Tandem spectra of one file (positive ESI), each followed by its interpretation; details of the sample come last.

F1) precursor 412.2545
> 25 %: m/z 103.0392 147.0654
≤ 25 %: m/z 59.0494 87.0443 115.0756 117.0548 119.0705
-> Ion C18H38NO9+, likely [M+NH4]+ of C18H34O9; structure open. Class: Carboxylic acids and derivatives. tR 857 s.
Peaks:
147.0654: C6H11O4+
119.0705: C5H11O3+
117.0548: C5H9O3+
115.0756: C6H11O2+
103.0392: C4H7O3+
87.0443: C4H7O2+
59.0494: C3H7O+
Possible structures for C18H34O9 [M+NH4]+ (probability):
0.16 CCOC(=O)COCCOCCOCCOCCOCC(=O)OC(C)(C)C
0.06 CC(C)(C)OOC(=O)COCCOCCOCCOCC(=O)OC(C)(C)C (in silico)
0.78 something else

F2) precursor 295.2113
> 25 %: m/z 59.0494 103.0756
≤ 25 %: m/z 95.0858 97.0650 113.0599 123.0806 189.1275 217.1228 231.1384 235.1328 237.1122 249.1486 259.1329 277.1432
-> Ion C14H31O6+, likely [M+H]+ of C14H30O6; structure open. tR 857 s.
Peaks:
123.0806: C8H11O+ (loss of C6H20O5)
113.0599: C6H9O2+ (loss of C8H22O4)
103.0756: C5H11O2+ (loss of C9H20O4)
97.0650: C6H9O+ (loss of C8H22O5)
95.0858: C7H11+
59.0494: C3H7O+

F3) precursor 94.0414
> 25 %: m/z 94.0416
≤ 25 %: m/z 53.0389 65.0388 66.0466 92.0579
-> Mass differences fit CO to 66.0466. By mass alone: 65.0388 C5H5+. No confident formula. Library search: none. tR 858 s.

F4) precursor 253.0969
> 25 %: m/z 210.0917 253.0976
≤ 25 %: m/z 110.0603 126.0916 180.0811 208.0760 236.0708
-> [M+H]+ of C15H12N2O2; a weak lead is 2-Hydroxycarbamazepine, NC(=O)N1c2ccccc2C=Cc2cc(O)ccc21 or something close to it. Class: Benzazepines. tR 858 s.
Peaks:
253.0976: precursor
236.0708: C15H10NO2+ (loss of NH3)
210.0917: C14H12NO+ (loss of HNCO)
208.0760: C14H10NO+ (loss of CH3NO)
180.0811: C13H10N+ (loss of C2H3NO2)
110.0603: C6H8NO+ (loss of C9H5NO)
Possible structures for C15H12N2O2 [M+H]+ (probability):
0.30 Oxcarbazepine, NC(=O)N1c2ccccc2CC(=O)c2ccccc21
0.11 NC(=O)N1C2=CC3OC3C=C2C=Cc2ccccc21
0.10 Carbamazepine-10,11-epoxide, NC(=O)N1c2ccccc2C2OC2c2ccccc21
0.07 2-Hydroxycarbamazepine, NC(=O)N1c2ccccc2C=Cc2cc(O)ccc21
0.06 3-Hydroxycarbamazepine, NC(=O)N1c2ccccc2C=Cc2ccc(O)cc21
0.36 something else

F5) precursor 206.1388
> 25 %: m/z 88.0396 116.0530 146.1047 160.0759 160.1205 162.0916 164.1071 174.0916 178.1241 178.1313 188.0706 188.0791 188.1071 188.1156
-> Ion formula probably C9H20NO4+. tR 860 s.

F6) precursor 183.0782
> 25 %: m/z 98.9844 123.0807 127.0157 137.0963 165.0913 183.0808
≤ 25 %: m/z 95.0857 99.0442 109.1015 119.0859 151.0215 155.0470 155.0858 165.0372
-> Mass differences fit C2H4 to 155.0470, C4H8 to 127.0157. By mass alone: 119.0859 C9H11+, 99.0442 C5H7O2+, 95.0857 C7H11+. No confident formula. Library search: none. tR 862 s.

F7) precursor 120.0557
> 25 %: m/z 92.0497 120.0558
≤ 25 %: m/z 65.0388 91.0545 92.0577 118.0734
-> Composition C6H6N3+; not identified further. tR 862 s.

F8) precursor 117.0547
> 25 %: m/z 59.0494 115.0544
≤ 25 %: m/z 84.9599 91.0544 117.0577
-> Ion C5H9O3+, likely [M+H]+ of C5H8O3; structure open. tR 864 s.
Peaks:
59.0494: C3H7O+ (loss of C2H2O2)

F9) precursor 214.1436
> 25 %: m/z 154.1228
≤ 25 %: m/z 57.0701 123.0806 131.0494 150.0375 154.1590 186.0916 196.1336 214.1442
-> Ion C11H20NO3+, likely [M+H]+ of C11H19NO3; structure open. tR 865 s.
Peaks:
214.1442: precursor
196.1336: C11H18NO2+ (loss of H2O)
154.1228: C9H16NO+ (loss of C2H4O2)
123.0806: C8H11O+ (loss of C3H9NO2)
57.0701: C4H9+ (loss of C7H11NO3)

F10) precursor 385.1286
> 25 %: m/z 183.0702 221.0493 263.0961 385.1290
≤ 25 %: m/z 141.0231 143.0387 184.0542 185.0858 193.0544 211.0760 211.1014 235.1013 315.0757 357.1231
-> Ion C14H21N6O5S+, likely [M+H]+ of C14H20N6O5S; structure open. tR 866 s.
Peaks:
385.1290: precursor
315.0757: C11H15N4O5S+ (loss of C3H6N2)
221.0493: C9H9N4OS+ (loss of C5H12N2O4)
211.1014: C9H15N4S+ (loss of C5H6N2O5)
193.0544: C8H9N4S+ (loss of C6H12N2O5)
185.0858: C7H13N4S+
184.0542: C7H10N3OS+
183.0702: C7H11N4S+
143.0387: C4H7N4S+
141.0231: C4H5N4S+
Possible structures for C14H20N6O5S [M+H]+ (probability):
0.18 CCCSc1nc(N)c2nnn(C3CC(OCC(=O)O)C(O)C3O)c2n1 (in silico)
0.82 something else

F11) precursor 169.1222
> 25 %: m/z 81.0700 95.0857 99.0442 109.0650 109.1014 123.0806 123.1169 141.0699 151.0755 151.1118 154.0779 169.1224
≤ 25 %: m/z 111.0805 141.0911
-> Ion C10H17O2+, likely [M+H]+ of C10H16O2; structure open. tR 866 s.
Peaks:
169.1224: precursor
151.1118: C10H15O+ (loss of H2O)
141.0911: C8H13O2+ (loss of C2H4)
123.1169: C9H15+ (loss of CH2O2)
123.0806: C8H11O+ (loss of C2H6O)
111.0805: C7H11O+ (loss of C3H6O)
109.1014: C8H13+ (loss of C2H4O2)
109.0650: C7H9O+ (loss of C3H8O)
99.0442: C5H7O2+ (loss of C5H10)
95.0857: C7H11+ (loss of C3H6O2)
81.0700: C6H9+ (loss of C4H8O2)
Possible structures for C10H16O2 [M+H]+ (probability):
0.08 Geranic acid, CC(C)=CCCC(C)=CC(=O)O
0.08 jasmolactone, CC=CCCC1CCCC(=O)O1
0.05 UNII-X12NB2ST6R, CCC=CCCC1CCC(=O)O1
0.05 1,2-campholide, CC12CCC(CC(=O)O1)C2(C)C
0.74 something else

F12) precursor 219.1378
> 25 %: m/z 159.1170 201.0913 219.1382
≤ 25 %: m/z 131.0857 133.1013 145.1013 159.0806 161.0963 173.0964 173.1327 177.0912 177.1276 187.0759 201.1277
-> Composition C14H19O2+; not identified further. tR 867 s.
Peaks:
219.1382: precursor
201.1277: C14H17O+ (loss of H2O)
177.1276: C12H17O+ (loss of C2H2O)
177.0912: C11H13O2+ (loss of C3H6)
173.1327: C13H17+ (loss of CH2O2)
173.0964: C12H13O+ (loss of C2H6O)
161.0963: C11H13O+ (loss of C3H6O)
159.1170: C12H15+ (loss of C2H4O2)
159.0806: C11H11O+ (loss of C3H8O)
145.1013: C11H13+ (loss of C3H6O2)
133.1013: C10H13+ (loss of C4H6O2)
131.0857: C10H11+ (loss of C4H8O2)

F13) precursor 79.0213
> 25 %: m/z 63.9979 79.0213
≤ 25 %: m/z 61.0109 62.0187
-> Dimethyl sulfoxide, C[S+](C)[O-]; C2H6OS, [M+H]+. No standard was run. tR 867 s.
Peaks:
79.0213: precursor
61.0109: C2H5S+ (loss of H2O)
Possible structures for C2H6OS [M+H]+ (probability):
0.90 Dimethyl sulfoxide, C[S+](C)[O-]
0.10 something else

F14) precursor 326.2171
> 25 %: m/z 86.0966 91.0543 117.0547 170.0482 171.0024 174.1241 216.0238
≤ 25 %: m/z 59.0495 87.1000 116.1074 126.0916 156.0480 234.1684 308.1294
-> By mass alone: 126.0916 C7H12NO+, 117.0547 C5H9O3+, 116.1074 C6H14NO+, 91.0543 C7H7+, 86.0966 C5H12N+, 59.0495 C3H7O+. No confident formula. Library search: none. tR 868 s.

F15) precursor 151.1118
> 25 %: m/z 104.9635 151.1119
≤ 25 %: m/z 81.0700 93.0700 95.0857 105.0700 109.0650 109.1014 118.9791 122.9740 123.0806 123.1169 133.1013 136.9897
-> Ion formula probably C10H15O+. tR 868 s.
Peaks:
151.1119: precursor
133.1013: C10H13+ (loss of H2O)
123.1169: C9H15+ (loss of CO)
123.0806: C8H11O+ (loss of C2H4)
109.1014: C8H13+ (loss of C2H2O)
109.0650: C7H9O+ (loss of C3H6)
105.0700: C8H9+ (loss of C2H6O)
95.0857: C7H11+ (loss of C3H4O)
93.0700: C7H9+ (loss of C3H6O)
81.0700: C6H9+ (loss of C4H6O)

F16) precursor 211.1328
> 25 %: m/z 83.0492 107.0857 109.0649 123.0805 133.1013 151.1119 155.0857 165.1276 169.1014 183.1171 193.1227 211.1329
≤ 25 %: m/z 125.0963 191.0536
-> Ion C12H19O3+, likely [M+H]+ of C12H18O3; structure open. tR 869 s.
Peaks:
211.1329: precursor
193.1227: C12H17O2+ (loss of H2O)
165.1276: C11H17O+ (loss of CH2O2)
151.1119: C10H15O+ (loss of C2H4O2)
133.1013: C10H13+ (loss of C2H6O3)
125.0963: C8H13O+ (loss of C4H6O2)
123.0805: C8H11O+ (loss of C4H8O2)
109.0649: C7H9O+ (loss of C5H10O2)
107.0857: C8H11+ (loss of C4H8O3)
83.0492: C5H7O+ (loss of C7H12O2)

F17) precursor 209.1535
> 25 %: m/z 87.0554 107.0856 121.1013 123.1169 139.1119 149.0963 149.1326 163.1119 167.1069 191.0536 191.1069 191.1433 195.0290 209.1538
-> Ion C13H21O2+, likely [M+H]+ of C13H20O2; structure open. tR 869 s.
Peaks:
209.1538: precursor
191.1433: C13H19O+ (loss of H2O)
167.1069: C10H15O2+ (loss of C3H6)
163.1119: C11H15O+ (loss of C2H6O)
149.1326: C11H17+ (loss of C2H4O2)
149.0963: C10H13O+ (loss of C3H8O)
139.1119: C9H15O+ (loss of C4H6O)
123.1169: C9H15+ (loss of C4H6O2)
121.1013: C9H13+ (loss of C4H8O2)
107.0856: C8H11+ (loss of C5H10O2)
Possible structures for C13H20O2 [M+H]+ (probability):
0.17 CC(=O)C=CC12OC1(C)CCCC2(C)C
0.83 something else

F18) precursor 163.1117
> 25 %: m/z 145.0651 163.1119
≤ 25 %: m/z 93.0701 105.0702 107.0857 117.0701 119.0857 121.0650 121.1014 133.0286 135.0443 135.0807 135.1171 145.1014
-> Composition C11H15O+; not identified further. tR 870 s.
Peaks:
163.1119: precursor
145.1014: C11H13+ (loss of H2O)
135.1171: C10H15+ (loss of CO)
135.0807: C9H11O+ (loss of C2H4)
121.1014: C9H13+ (loss of C2H2O)
121.0650: C8H9O+ (loss of C3H6)
119.0857: C9H11+ (loss of C2H4O)
117.0701: C9H9+ (loss of C2H6O)
107.0857: C8H11+ (loss of C3H4O)
105.0702: C8H9+ (loss of C3H6O)
93.0701: C7H9+ (loss of C4H6O)

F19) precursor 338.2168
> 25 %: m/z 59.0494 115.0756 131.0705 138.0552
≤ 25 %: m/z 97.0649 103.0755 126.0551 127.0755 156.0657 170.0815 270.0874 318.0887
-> Ion formula probably C15H32NO7+. A better scan would help confirm this. tR 871 s.
Peaks:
170.0815: C8H12NO3+ (loss of C7H20O4)
156.0657: C7H10NO3+ (loss of C8H22O4)
131.0705: C6H11O3+
127.0755: C7H11O2+
115.0756: C6H11O2+
103.0755: C5H11O2+
97.0649: C6H9O+
59.0494: C3H7O+

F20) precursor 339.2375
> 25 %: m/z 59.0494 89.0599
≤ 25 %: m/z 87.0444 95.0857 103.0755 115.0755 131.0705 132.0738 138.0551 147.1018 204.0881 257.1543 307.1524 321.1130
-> Ion C16H35O7+, likely [M+H]+ of C16H34O7; structure open. tR 872 s.
Peaks:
147.1018: C7H15O3+ (loss of C9H20O4)
131.0705: C6H11O3+
115.0755: C6H11O2+
103.0755: C5H11O2+
95.0857: C7H11+
89.0599: C4H9O2+
87.0444: C4H7O2+
59.0494: C3H7O+

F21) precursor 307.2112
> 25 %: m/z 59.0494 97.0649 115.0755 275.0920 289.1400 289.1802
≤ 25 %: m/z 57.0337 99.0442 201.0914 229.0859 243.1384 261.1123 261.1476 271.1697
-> Ion formula probably C15H31O6+. tR 874 s.
Peaks:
115.0755: C6H11O2+ (loss of C9H20O4)
99.0442: C5H7O2+
97.0649: C6H9O+
59.0494: C3H7O+
57.0337: C3H5O+

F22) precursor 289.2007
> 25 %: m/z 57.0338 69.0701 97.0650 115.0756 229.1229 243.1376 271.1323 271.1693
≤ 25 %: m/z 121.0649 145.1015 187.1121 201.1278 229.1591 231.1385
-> Ion formula probably C15H29O5+. This ion alone may not settle the call. tR 875 s.
Peaks:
201.1278: C14H17O+ (loss of CH12O4)
187.1121: C13H15O+ (loss of C2H14O4)
145.1015: C11H13+ (loss of C4H16O5)
121.0649: C8H9O+ (loss of C7H20O4)
115.0756: C6H11O2+ (loss of C9H18O3)
97.0650: C6H9O+ (loss of C9H20O4)
69.0701: C5H9+
57.0338: C3H5O+

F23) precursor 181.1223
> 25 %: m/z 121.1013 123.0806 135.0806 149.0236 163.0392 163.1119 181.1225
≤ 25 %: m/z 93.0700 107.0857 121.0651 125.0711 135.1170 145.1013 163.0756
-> Composition C11H17O2+; not identified further. tR 876 s.
Peaks:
181.1225: precursor
163.1119: C11H15O+ (loss of H2O)
145.1013: C11H13+ (loss of 2 H2O)
135.1170: C10H15+ (loss of CH2O2)
135.0806: C9H11O+ (loss of C2H6O)
123.0806: C8H11O+ (loss of C3H6O)
121.1013: C9H13+ (loss of C2H4O2)
121.0651: C8H9O+ (loss of C3H8O)
107.0857: C8H11+ (loss of C3H6O2)
93.0700: C7H9+ (loss of C4H8O2)

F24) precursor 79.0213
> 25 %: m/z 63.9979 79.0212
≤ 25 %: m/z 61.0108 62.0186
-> Dimethyl sulfoxide, C[S+](C)[O-]; C2H6OS, [M+H]+. No standard was run. tR 878 s.
Peaks:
79.0212: precursor
61.0108: C2H5S+ (loss of H2O)
Possible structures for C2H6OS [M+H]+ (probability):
0.90 Dimethyl sulfoxide, C[S+](C)[O-]
0.10 something else

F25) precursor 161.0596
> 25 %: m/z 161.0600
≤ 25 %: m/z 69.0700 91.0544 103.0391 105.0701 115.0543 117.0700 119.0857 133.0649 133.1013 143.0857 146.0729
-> Composition C10H9O2+; not identified further. tR 880 s.

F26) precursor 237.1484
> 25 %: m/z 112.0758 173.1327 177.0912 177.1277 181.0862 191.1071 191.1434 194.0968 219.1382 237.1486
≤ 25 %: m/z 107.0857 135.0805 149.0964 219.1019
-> Mass differences fit H2O to 219.1382, CH2O2 to 191.1434, C4H8 to 181.0862, C2H4O2 to 177.1277. By mass alone: 173.1327 C13H17+, 149.0964 C10H13O+, 135.0805 C9H11O+, 107.0857 C8H11+. No confident formula. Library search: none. tR 880 s.

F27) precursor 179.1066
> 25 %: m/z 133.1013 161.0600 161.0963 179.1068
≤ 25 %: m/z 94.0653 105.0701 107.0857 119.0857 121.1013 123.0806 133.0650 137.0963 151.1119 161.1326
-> Ion C11H15O2+, likely [M+H]+ of C11H14O2; structure open. tR 881 s.
Peaks:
179.1068: precursor
161.0963: C11H13O+ (loss of H2O)
151.1119: C10H15O+ (loss of CO)
137.0963: C9H13O+ (loss of C2H2O)
133.1013: C10H13+ (loss of CH2O2)
133.0650: C9H9O+ (loss of C2H6O)
123.0806: C8H11O+ (loss of C3H4O)
121.1013: C9H13+ (loss of C2H2O2)
119.0857: C9H11+ (loss of C2H4O2)
107.0857: C8H11+ (loss of C3H4O2)
105.0701: C8H9+ (loss of C3H6O2)
Possible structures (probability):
0.19 Loliolide, CC1(C)CC(O)CC2(C)OC(=O)C=C12 as [M+H-H2O]+
0.04 4a,7-dimethyl-6,8a-dihydro-5H-chromen-2-one, CC1=CC2OC(=O)C=CC2(C)CC1 as [M+H]+
0.77 something else

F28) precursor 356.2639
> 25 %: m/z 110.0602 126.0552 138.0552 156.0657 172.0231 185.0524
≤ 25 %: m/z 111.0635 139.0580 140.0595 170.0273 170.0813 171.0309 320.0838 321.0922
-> Composition C16H38NO7+; not identified further. A better scan would help confirm this. tR 882 s.
Peaks:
170.0813: C8H12NO3+ (loss of C8H26O4)
156.0657: C7H10NO3+

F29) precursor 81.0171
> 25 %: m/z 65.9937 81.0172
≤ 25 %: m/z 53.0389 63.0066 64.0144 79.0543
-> Mass differences fit H2O to 63.0066. No confident formula. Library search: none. tR 886 s.

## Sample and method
Mass spectrometer: Q Exactive HF
Material: river surface water
Setting: river, Luxembourg monitoring
Extract: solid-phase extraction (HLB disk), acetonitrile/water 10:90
Method: LC-HRMS Q Exactive HF, positive mode
Data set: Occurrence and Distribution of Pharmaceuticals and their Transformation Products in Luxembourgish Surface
